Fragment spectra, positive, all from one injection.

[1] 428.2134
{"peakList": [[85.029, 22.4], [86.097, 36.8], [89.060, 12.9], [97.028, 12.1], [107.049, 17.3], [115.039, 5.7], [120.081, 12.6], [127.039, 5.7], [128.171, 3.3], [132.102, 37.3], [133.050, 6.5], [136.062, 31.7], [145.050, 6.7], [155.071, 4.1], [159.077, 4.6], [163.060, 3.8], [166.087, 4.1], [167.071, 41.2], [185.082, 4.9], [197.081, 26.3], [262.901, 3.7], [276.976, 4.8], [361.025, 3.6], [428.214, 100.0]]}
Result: Low-mass fragments fit 166.087 C9H12NO2+, 159.077 C6H11N2O3+, 136.062 C5H6N5+, 132.102 C6H14NO2+, 127.039 C6H7O3+, 120.081 C8H10N+, 115.039 C5H7O3+, 107.049 C7H7O+, 97.028 C5H5O2+, 89.060 C4H9O2+, 86.097 C5H12N+, 85.029 C4H5O2+. Possible markers: 136.062 (protonated adenine), 120.081 (phenylalanine immonium), 89.060 (polyethylene glycol unit). Retention time: 33 s.

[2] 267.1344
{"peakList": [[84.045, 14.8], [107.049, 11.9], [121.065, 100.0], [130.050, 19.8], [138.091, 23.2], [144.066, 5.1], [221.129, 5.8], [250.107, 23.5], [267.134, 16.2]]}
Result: [M+H]+ of C13H18N2O4, probably gamma-glutamyltyramine, NC(CCC(=O)NCCc1ccc(O)cc1)C(=O)O. Class: Carboxylic acids and derivatives. Confidence 0.71. Retention time: 38 s.
Ranked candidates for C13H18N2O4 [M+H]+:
gamma-glutamyltyramine, NC(CCC(=O)NCCc1ccc(O)cc1)C(=O)O (71%)
NC(=O)CCC(NCCc1ccc(O)cc1)C(=O)O (3%)
other (26%)
Fragment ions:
267.134 = C13H19N2O4+ (precursor)
250.107 = C13H16NO4+ (NH3 lost)
221.129 = C12H17N2O2+ (CH2O2 lost)
144.066 = C6H10NO3+
138.091 = C8H12NO+ from *NCCc1ccc(O)cc1
130.050 = C5H8NO3+ from *C(=O)CCC(N)C(=O)O
121.065 = C8H9O+ from *CCc1ccc(O)cc1
107.049 = C7H7O+ hydroxybenzyl
84.045 = C4H6NO+

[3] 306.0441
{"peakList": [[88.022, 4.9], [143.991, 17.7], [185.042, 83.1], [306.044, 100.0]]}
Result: [M+Na]+ of C9H17NO5S2, probably CN(C)C(=S)SC1OC(CO)C(O)C(O)C1O. Confidence 0.75. Retention time: 39 s.
Ranked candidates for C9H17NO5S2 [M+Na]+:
CN(C)C(=S)SC1OC(CO)C(O)C(O)C1O (75%)
other (25%)
Fragment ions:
306.044 = C9H17NNaO5S2+ (precursor)
143.991 = C3H7NNaS2+
88.022 = C3H6NS+

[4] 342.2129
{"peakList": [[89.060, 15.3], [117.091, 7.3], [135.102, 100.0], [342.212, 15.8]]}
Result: Ranked ion formulas (unconfirmed): C14H32NO8+, score 0.74. Top candidate: [M+NH4]+ of C14H28O8. Under C14H32NO8+: fragments: 135.102 C6H15O3+, 117.091 C6H13O2+, 89.060 C4H9O2+. Retention time: 41 s.

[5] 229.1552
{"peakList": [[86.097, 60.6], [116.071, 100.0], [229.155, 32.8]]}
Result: Tentatively H-Ile-Pro-OH, CCC(C)C(N)C(=O)N1CCCC1C(=O)O or a related isomer (C11H20N2O3, [M+H]+). Class: Carboxylic acids and derivatives. Confidence 0.53. Retention time: 41 s.
Ranked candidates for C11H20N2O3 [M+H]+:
H-Ile-Pro-OH, CCC(C)C(N)C(=O)N1CCCC1C(=O)O (43%)
Leucylproline, CC(C)CC(N)C(=O)N1CCCC1C(=O)O (26%)
other (31%)
Fragment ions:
229.155 = C11H21N2O3+ (precursor)
116.071 = C5H10NO2+
86.097 = C5H12N+

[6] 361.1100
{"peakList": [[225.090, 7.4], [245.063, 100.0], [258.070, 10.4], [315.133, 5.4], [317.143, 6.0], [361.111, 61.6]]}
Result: Likely formula C13H22O10 ([M+Na]+, ion C13H22NaO10+). Another ion of the same compound would help confirm this. Confidence 0.89. Retention time: 42 s.
Fragment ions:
361.111 = C13H22NaO10+ (precursor)
245.063 = C8H14NaO7+

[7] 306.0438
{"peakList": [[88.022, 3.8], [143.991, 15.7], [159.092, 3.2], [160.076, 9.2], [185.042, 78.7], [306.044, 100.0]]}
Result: [M+Na]+ of C9H17NO5S2, probably CN(C)C(=S)SC1OC(CO)C(O)C(O)C1O. Confidence 0.75. Retention time: 44 s.
Ranked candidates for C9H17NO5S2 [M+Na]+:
CN(C)C(=S)SC1OC(CO)C(O)C(O)C1O (75%)
other (25%)
Fragment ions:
306.044 = C9H17NNaO5S2+ (precursor)
143.991 = C3H7NNaS2+
88.022 = C3H6NS+

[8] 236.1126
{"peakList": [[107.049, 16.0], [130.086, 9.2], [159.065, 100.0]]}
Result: [M+NH4]+ of C9H14O6, probably triacetin, CC(=O)OCC(COC(C)=O)OC(C)=O. Confidence 0.89. Retention time: 45 s.
Ranked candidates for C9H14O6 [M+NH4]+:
triacetin, CC(=O)OCC(COC(C)=O)OC(C)=O (89%)
1,1-diacetyloxypropan-2-yl acetate, CC(=O)OC(C)C(OC(C)=O)OC(C)=O (4%)
other (7%)
Fragment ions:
159.065 = C7H11O4+ (C2H7NO2 lost)
107.049 = C7H7O+

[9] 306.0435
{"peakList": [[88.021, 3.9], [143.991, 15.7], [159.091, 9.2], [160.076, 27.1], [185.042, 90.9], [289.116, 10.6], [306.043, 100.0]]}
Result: Tentative composition C9H17NNaO5S2+. Another ion of the same compound would help confirm this. Confidence 0.70. Retention time: 49 s.
Fragment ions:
306.043 = C9H17NNaO5S2+ (precursor)
143.991 = C3H7NNaS2+
88.021 = C3H6NS+

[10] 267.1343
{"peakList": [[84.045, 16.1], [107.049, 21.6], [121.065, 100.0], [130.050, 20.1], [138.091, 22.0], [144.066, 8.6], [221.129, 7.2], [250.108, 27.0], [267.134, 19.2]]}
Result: [M+H]+ of C13H18N2O4, probably gamma-glutamyltyramine, NC(CCC(=O)NCCc1ccc(O)cc1)C(=O)O. Class: Carboxylic acids and derivatives. Confidence 0.71. Retention time: 50 s.
Ranked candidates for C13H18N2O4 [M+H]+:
gamma-glutamyltyramine, NC(CCC(=O)NCCc1ccc(O)cc1)C(=O)O (71%)
NC(=O)CCC(NCCc1ccc(O)cc1)C(=O)O (3%)
other (26%)
Fragment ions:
267.134 = C13H19N2O4+ (precursor)
250.108 = C13H16NO4+ (NH3 lost)
221.129 = C12H17N2O2+ (CH2O2 lost)
144.066 = C6H10NO3+
138.091 = C8H12NO+ from *NCCc1ccc(O)cc1
130.050 = C5H8NO3+ from *C(=O)CCC(N)C(=O)O
121.065 = C8H9O+ from *CCc1ccc(O)cc1
107.049 = C7H7O+ hydroxybenzyl
84.045 = C4H6NO+

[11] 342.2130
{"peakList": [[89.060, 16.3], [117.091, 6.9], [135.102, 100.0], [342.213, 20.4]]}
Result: Ranked ion formulas (unconfirmed): C14H32NO8+, score 0.68. Top candidate: [M+NH4]+ of C14H28O8. Under C14H32NO8+: peaks explained: 135.102 C6H15O3+, 117.091 C6H13O2+, 89.060 C4H9O2+. Retention time: 51 s.

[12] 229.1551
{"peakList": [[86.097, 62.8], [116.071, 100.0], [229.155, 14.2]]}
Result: Tentatively H-Ile-Pro-OH, CCC(C)C(N)C(=O)N1CCCC1C(=O)O or a related isomer (C11H20N2O3, [M+H]+). Class: Carboxylic acids and derivatives. Confidence 0.53. Retention time: 51 s.
Ranked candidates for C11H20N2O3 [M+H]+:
H-Ile-Pro-OH, CCC(C)C(N)C(=O)N1CCCC1C(=O)O (42%)
Leucylproline, CC(C)CC(N)C(=O)N1CCCC1C(=O)O (25%)
other (33%)
Fragment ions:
229.155 = C11H21N2O3+ (precursor)
116.071 = C5H10NO2+
86.097 = C5H12N+

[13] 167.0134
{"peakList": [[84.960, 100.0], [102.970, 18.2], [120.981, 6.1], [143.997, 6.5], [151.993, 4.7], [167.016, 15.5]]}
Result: Reads as inorganic or metal-containing ion. Confidence 0.80. Retention time: 54 s.

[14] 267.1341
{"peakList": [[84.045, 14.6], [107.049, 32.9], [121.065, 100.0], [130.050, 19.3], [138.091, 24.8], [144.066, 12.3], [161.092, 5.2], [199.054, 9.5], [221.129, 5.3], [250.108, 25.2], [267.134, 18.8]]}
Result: Tentatively gamma-glutamyltyramine, NC(CCC(=O)NCCc1ccc(O)cc1)C(=O)O (C13H18N2O4, [M+H]+). Class: Carboxylic acids and derivatives. Confidence 0.70. Retention time: 55 s.
Ranked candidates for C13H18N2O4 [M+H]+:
gamma-glutamyltyramine, NC(CCC(=O)NCCc1ccc(O)cc1)C(=O)O (70%)
NC(=O)CCC(NCCc1ccc(O)cc1)C(=O)O (3%)
other (27%)
Fragment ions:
267.134 = C13H19N2O4+ (precursor)
250.108 = C13H16NO4+ (NH3 lost)
221.129 = C12H17N2O2+ (CH2O2 lost)
161.092 = C6H13N2O3+
144.066 = C6H10NO3+
138.091 = C8H12NO+
130.050 = C5H8NO3+
121.065 = C8H9O+
107.049 = C7H7O+
84.045 = C4H6NO+

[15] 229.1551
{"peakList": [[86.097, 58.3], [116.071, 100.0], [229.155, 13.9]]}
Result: Tentatively H-Ile-Pro-OH, CCC(C)C(N)C(=O)N1CCCC1C(=O)O or a related isomer (C11H20N2O3, [M+H]+). Class: Carboxylic acids and derivatives. Confidence 0.51. Retention time: 56 s.
Ranked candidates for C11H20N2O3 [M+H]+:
H-Ile-Pro-OH, CCC(C)C(N)C(=O)N1CCCC1C(=O)O (18%)
Leucylproline, CC(C)CC(N)C(=O)N1CCCC1C(=O)O (14%)
other (68%)
Fragment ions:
229.155 = C11H21N2O3+ (precursor)
116.071 = C5H10NO2+
86.097 = C5H12N+

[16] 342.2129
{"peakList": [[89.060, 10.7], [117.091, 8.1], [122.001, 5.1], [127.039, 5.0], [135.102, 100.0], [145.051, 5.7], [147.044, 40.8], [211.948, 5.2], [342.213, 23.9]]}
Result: Low-mass fragments fit 135.102 C6H15O3+, 117.091 C6H13O2+, 89.060 C4H9O2+. Retention time: 61 s.

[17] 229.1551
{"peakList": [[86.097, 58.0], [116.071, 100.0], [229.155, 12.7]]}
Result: Tentatively H-Ile-Pro-OH, CCC(C)C(N)C(=O)N1CCCC1C(=O)O or a related isomer (C11H20N2O3, [M+H]+). Class: Carboxylic acids and derivatives. Confidence 0.53. Retention time: 62 s.
Ranked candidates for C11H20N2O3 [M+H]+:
H-Ile-Pro-OH, CCC(C)C(N)C(=O)N1CCCC1C(=O)O (43%)
Leucylproline, CC(C)CC(N)C(=O)N1CCCC1C(=O)O (24%)
other (33%)
Fragment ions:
229.155 = C11H21N2O3+ (precursor)
116.071 = C5H10NO2+
86.097 = C5H12N+

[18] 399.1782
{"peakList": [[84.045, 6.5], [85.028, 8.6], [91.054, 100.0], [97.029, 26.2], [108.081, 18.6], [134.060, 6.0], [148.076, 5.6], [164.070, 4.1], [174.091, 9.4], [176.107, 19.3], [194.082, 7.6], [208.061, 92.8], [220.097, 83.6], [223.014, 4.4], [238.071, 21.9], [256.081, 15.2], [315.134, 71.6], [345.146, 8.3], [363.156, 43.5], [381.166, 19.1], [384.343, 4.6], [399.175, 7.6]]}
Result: Reads as metal adduct ion. Confidence 0.61. Retention time: 64 s.

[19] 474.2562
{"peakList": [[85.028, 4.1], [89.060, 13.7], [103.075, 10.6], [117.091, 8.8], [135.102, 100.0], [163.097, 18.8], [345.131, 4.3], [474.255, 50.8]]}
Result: Tentative composition C19H40NO12+. Confidence 0.63. Retention time: 65 s.
Fragment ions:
474.255 = C19H40NO12+ (precursor)
163.097 = C7H15O4+
135.102 = C6H15O3+
117.091 = C6H13O2+
103.075 = C5H11O2+
89.060 = C4H9O2+
85.028 = C4H5O2+

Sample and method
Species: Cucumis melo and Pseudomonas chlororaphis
MS platform: Q Exactive
Preparation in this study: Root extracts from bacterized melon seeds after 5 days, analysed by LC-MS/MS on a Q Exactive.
Sample: material: seed root; time: 5 days; setting: root position: inicio; treatment: Pseudomonas chlororaphis 1606
Title: Bacterized roots 3
